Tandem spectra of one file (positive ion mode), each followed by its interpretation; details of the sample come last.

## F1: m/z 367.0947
strong (>30%): 188.016 [C10H6NOS+] 205.043 [C10H9N2OS+] 143.060 [C9H7N2+] 187.032 [C10H7N2S+]
medium (5-30%): 160.022 [C9H6NS+] 130.065 [C9H8N+] 85.029 [C4H5O2+] 155.060 [C10H7N2+] 171.055 [C10H7N2O+] 161.029 [C9H7NS+•] 129.057 [C9H7N+•] 188.040 [C10H8N2S+•] 173.029 [C10H7NS+•] 116.050 [C8H6N+] 128.050 [C9H6N+] 117.057 [C8H7N+•] 146.060 [C9H8NO+] 131.069 69.034 [C4H5O+] 134.060 [C8H8NO+] 178.032 [C9H8NOS+] 161.047
weak (<5%): 162.038 [C9H8NS+] 91.055 [C7H7+] 98.896 97.029 [C5H5O2+] 172.063 81.034 344.283 343.314 356.305 144.045 57.034 153.070 321.657 83.012
Best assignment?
[M+H]+ of C16H18N2O6S; a weak lead is OCC1OC(SC(=NO)c2cnc3ccccc3c2)C(O)C(O)C1O or something close to it. Confidence 0.51. Eluted at 394 s.
Candidates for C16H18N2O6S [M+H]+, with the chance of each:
OCC1OC(SC(=NO)c2cnc3ccccc3c2)C(O)C(O)C1O 30%
other 70%

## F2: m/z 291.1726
strong (>30%): 84.081 [C5H10N+] 132.084 [C6H14NS+] 61.011 [C2H5S+] 130.065 [C9H8N+]
weak (<5%): 117.058 220.187 291.173 [precursor] 220.194 202.078 156.182
Best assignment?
Tentative composition C13H27N2O3S+. Confidence 0.56. Eluted at 395 s.

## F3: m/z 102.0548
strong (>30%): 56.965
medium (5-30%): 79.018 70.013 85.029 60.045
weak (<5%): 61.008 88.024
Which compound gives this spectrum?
Tentative composition C4H8NO2+. Some main peaks are unassigned, so the spectrum may be mixed. Eluted at 394 s.

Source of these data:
Organism or sample type: Arabidopsis thaliana
MS platform: Q Exactive
Sample metadata: genotype: wild type (Col); extract: methanol-water (1:1); treatment: wounding; time: 6 h after wounding; setting: ambient light; material: leaves; method: C18 reverse phase, positive ESI, Q Exactive
Dataset: Athaliana WT mutant 0-6h positive mode
MassIVE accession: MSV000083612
